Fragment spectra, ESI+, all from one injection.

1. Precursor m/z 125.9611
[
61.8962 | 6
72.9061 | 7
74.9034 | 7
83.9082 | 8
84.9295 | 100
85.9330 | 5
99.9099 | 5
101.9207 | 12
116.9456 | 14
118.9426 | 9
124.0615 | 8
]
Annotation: Likely inorganic or metal-containing ion. Retention time: 12.4 min.

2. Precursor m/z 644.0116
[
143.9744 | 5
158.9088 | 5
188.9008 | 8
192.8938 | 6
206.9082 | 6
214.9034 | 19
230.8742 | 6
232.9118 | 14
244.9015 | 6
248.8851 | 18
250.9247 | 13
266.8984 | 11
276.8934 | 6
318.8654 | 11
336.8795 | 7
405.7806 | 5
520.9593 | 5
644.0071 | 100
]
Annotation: Likely inorganic or metal-containing ion. A better scan would help confirm this. Retention time: 12.4 min.

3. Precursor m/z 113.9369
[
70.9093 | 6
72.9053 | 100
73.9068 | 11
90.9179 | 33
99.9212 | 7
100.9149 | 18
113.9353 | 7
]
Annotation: Likely inorganic or metal-containing ion. Retention time: 12.5 min.

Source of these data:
Organism listed for the study: Rivulariaceae
Instrument: maXis
This injection: method: C18 reversed phase LC-MS/MS, maXis Q-TOF, ESI
Project: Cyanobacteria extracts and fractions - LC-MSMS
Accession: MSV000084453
